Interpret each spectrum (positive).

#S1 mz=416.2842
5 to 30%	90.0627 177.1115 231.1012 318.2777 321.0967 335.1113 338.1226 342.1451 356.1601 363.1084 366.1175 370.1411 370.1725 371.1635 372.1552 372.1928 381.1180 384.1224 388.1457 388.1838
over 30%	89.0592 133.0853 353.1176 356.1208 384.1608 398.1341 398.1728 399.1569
Tentative composition C18H42NO9+. A better scan would help confirm this. RT = 3.3 min

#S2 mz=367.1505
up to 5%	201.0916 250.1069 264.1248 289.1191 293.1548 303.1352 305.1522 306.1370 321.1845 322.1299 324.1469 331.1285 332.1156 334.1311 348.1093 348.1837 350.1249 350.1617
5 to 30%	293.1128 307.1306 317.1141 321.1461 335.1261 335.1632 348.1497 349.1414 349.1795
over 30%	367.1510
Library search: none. No formula scored well. Precursor loses 2 H2O to 331.1285. RT = 3.3 min

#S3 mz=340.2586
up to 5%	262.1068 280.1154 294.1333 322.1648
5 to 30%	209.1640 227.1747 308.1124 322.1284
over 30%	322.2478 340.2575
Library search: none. Ranked ion formulas (unconfirmed): C18H34N3O3+ 0.79. The first would be C18H33N3O3 as [M+H]+. Assuming C18H34N3O3+: fragments: 322.2478 C18H32N3O2+, 227.1747 C12H23N2O2+, 209.1640 C12H21N2O+. Precursor loses H2O to 322.2478. RT = 3.3 min

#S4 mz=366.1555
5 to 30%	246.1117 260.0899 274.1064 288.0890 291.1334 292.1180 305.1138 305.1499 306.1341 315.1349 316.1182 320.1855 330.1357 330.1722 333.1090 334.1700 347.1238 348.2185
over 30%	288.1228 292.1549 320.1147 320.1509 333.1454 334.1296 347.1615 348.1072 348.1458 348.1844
Ion C19H20N5O3+, likely [M+H]+ of C19H19N5O3; structure open. RT = 3.3 min

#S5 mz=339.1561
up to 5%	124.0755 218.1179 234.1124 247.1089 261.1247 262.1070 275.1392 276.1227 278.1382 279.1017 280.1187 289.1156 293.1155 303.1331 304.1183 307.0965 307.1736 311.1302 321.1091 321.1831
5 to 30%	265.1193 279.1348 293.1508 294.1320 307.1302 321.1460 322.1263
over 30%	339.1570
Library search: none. Ranked ion formulas (unconfirmed): C14H28O7P+ 0.60. The first would be C14H27O7P as [M+H]+. Assuming C14H28O7P+: fragments: 321.1460 C14H26O6P+, 307.1302 C13H24O6P+, 293.1508 C13H26O5P+, 279.1348 C12H24O5P+, 275.1392 C13H24O4P+, 265.1193 C11H22O5P+, 261.1247 C12H22O4P+, 247.1089 C11H20O4P+. Precursor loses CH4O to 307.1302, 2 H2O to 303.1331, CH2O2 to 293.1508, C2H4O2 to 279.1348. RT = 3.3 min

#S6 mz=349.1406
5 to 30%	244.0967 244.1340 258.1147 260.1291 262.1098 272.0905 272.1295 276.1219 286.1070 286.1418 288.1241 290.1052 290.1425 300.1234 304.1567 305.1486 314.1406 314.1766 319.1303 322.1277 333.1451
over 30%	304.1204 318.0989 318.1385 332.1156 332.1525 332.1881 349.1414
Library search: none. No formula scored well. Precursor loses CH2O to 319.1303. RT = 3.3 min

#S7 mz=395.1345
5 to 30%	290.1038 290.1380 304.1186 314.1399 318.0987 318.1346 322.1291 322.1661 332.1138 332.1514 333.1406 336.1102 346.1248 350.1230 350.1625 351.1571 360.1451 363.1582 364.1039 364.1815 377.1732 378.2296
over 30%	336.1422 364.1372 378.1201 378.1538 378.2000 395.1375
Tentative composition C19H23O9+. A better scan would help confirm this. RT = 3.4 min

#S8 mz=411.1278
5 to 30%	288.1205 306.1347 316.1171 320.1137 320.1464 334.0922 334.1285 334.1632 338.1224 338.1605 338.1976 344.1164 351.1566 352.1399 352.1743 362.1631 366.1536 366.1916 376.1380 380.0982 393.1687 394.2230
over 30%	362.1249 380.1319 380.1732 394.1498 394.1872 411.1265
Tentative composition C19H23O10+. A better scan would help confirm this. RT = 3.4 min

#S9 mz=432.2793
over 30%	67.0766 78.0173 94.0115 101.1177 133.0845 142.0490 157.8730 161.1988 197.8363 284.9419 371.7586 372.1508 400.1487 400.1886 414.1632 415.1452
Composition C18H42NO10+; not identified further. A better scan would help confirm this. RT = 3.4 min

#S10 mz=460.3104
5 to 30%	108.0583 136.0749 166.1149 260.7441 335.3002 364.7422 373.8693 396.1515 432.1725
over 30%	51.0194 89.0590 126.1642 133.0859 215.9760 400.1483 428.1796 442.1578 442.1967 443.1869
Tentative composition C20H46NO10+. A better scan would help confirm this. RT = 3.5 min

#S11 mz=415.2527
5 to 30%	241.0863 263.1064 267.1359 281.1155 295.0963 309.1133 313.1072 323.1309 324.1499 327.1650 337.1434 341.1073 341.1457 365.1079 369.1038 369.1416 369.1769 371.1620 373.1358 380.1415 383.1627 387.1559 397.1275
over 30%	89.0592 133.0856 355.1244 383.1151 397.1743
[M+H]+ of C18H38O10; best candidate, uncertain: Nonaethylene glycol, OCCOCCOCCOCCOCCOCCOCCOCCOCCO. RT = 3.5 min

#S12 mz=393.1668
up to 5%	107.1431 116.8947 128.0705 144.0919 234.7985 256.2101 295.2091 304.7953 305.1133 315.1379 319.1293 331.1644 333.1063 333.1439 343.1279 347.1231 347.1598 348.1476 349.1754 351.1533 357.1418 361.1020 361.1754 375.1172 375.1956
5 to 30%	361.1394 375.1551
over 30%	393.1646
Tentative composition C22H26NaO5+. A better scan would help confirm this. RT = 3.5 min

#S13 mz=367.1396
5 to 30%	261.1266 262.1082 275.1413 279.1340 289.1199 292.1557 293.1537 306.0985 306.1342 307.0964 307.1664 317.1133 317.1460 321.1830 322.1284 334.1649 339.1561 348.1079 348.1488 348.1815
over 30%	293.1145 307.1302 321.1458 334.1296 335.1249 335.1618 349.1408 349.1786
Likely metal adduct ion. (p = 0.51). RT = 3.5 min

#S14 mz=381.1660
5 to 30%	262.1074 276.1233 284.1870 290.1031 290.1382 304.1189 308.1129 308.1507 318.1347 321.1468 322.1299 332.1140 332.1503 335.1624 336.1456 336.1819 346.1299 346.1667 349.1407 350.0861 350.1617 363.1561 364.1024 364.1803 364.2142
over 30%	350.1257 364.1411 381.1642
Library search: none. No formula scored well. Precursor loses C3H9NO2 to 290.1031. RT = 3.5 min

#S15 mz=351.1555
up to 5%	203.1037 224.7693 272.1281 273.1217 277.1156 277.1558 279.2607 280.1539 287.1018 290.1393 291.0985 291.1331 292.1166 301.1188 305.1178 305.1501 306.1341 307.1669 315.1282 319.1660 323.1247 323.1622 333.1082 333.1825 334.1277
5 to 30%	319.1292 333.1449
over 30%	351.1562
Likely metal adduct ion. (p = 0.54). RT = 3.6 min

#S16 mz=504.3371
up to 5%	242.0792 246.1128
5 to 30%	56.0286 107.0701 [C4H11O3+] 167.0703 [C9H11O3+] 177.1122 [C8H17O4+] 210.0767 329.1071 366.1397 368.1231 398.1287 422.7017 426.1239 427.1560 430.1600 441.1725 444.1760 445.1603 458.1481 458.1941 459.1782 460.2091 472.1688 472.2207 487.1677
over 30%	89.0593 [C4H9O2+] 133.0854 [C6H13O3+] 486.1861
Tentative composition C22H50NO11+. (p = 0.58). RT = 3.7 min.
Candidates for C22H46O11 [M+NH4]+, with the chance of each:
- OCCOCCOCCOCCOCCCCOCCOCCOCCOCCOCCO (0.14)
- none of these (0.86)

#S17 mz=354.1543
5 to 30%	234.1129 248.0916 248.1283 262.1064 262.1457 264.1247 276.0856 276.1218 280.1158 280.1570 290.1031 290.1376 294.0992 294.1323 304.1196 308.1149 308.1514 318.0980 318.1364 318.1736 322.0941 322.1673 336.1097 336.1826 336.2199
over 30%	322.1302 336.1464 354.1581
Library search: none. No formula scored well. Precursor loses C2H4O2 to 294.1323, CH2O2 + H2O to 290.1376. RT = 3.7 min

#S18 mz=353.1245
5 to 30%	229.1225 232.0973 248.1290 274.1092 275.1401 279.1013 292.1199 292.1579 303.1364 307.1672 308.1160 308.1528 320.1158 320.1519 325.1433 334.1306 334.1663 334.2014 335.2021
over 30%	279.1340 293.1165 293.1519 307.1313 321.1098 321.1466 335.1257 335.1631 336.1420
Reads as iron adduct ion (FeC14H28NO4Na+). (p = 0.54). RT = 3.7 min

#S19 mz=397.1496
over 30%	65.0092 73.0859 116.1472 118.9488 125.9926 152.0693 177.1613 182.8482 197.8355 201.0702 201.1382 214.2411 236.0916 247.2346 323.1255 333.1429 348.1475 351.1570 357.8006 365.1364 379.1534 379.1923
Likely metal adduct ion. A better scan would help confirm this. (p = 0.69). RT = 3.8 min

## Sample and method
Source given for the study: environmental samples
MS platform: Q Exactive
Material: deep seawater dissolved organic matter
Setting: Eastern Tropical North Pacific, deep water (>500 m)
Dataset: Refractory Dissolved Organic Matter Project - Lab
Tags: dissolved organic matter
